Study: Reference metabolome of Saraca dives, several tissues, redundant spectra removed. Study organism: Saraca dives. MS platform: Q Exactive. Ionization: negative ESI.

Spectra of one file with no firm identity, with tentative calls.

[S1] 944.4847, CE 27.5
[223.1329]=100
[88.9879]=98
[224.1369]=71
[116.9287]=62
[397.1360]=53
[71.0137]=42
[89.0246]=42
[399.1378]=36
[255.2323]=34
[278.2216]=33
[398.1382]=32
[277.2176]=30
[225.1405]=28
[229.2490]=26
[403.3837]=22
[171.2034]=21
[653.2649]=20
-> Low-mass fragments fit 89.0246 C3H5O3-, 71.0137 C3H3O2-. Commonly read as 89.0246 (lactate), though other structures fit. No confident formula. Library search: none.

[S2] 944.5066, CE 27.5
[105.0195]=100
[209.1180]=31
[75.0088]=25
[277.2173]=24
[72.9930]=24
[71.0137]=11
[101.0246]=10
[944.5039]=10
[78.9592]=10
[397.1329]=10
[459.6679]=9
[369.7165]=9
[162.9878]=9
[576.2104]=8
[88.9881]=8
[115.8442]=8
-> Low-mass fragments fit 105.0195 C3H5O4-, 101.0246 C4H5O3-, 75.0088 C2H3O3-, 72.9930 C2HO3-, 71.0137 C3H3O2-. No confident formula. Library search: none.

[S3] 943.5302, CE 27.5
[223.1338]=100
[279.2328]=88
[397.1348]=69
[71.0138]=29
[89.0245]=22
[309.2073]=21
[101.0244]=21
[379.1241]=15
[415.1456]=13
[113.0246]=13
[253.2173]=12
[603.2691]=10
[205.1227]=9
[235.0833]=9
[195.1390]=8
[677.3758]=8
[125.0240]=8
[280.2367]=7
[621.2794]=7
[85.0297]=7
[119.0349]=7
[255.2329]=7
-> Low-mass fragments fit 119.0349 C4H7O4-, 113.0246 C5H5O3-, 101.0244 C4H5O3-, 89.0245 C3H5O3-, 85.0297 C4H5O2-, 71.0138 C3H3O2-. Commonly read as 89.0245 (lactate), though other structures fit. No confident formula. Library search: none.

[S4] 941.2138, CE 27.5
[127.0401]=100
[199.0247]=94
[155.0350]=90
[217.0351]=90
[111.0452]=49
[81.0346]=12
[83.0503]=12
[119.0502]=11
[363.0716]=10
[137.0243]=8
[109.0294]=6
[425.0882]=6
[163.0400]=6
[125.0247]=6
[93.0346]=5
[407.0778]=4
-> Low-mass fragments fit 155.0350 C7H7O4-, 127.0401 C6H7O3-, 125.0247 C6H5O3-, 111.0452 C6H7O2-, 109.0294 C6H5O2-, 83.0503 C5H7O-, 81.0346 C5H5O-. No confident formula. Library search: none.

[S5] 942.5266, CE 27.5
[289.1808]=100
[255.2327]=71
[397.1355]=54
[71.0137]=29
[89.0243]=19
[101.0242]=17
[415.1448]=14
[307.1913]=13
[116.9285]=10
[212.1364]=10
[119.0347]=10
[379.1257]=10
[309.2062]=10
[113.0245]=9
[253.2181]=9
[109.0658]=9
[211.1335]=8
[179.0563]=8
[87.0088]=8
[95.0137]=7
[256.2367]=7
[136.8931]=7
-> Low-mass fragments fit 113.0245 C5H5O3-, 109.0658 C7H9O-, 101.0242 C4H5O3-, 95.0137 C5H3O2-, 89.0243 C3H5O3-, 87.0088 C3H3O3-, 71.0137 C3H3O2-. Commonly read as 89.0243 (lactate), though other structures fit. No confident formula. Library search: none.

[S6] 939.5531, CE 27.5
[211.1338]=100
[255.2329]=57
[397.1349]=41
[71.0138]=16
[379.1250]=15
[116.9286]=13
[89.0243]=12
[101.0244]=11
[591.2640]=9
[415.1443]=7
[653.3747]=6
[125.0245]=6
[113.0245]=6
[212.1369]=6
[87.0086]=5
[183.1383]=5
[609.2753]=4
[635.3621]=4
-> Low-mass fragments fit 125.0245 C6H5O3-, 113.0245 C5H5O3-, 101.0244 C4H5O3-, 89.0243 C3H5O3-, 87.0086 C3H3O3-, 71.0138 C3H3O2-. No confident formula. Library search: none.

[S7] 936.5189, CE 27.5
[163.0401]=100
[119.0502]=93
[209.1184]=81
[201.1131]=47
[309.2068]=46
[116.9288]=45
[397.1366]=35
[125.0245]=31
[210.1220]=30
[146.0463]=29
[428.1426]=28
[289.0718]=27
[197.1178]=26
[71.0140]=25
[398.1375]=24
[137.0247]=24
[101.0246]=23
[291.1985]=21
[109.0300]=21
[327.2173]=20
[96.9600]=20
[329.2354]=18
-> Low-mass fragments fit 146.0463 C5H8NO4-, 125.0245 C6H5O3-, 109.0300 C6H5O2-, 101.0246 C4H5O3-, 71.0140 C3H3O2-. No confident formula. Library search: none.

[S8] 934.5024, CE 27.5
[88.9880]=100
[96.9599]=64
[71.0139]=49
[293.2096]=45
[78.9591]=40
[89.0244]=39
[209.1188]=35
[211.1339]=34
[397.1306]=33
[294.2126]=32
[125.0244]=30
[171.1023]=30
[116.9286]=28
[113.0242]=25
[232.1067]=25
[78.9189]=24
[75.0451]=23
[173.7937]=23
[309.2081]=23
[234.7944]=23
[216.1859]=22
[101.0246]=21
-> Low-mass fragments fit 125.0244 C6H5O3-, 113.0242 C5H5O3-, 101.0246 C4H5O3-, 89.0244 C3H5O3-, 75.0451 C3H7O2-, 71.0139 C3H3O2-. Commonly read as 113.0242 (hexuronic acid or hexose fragment), 89.0244 (lactate), though other structures fit. No confident formula. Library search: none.
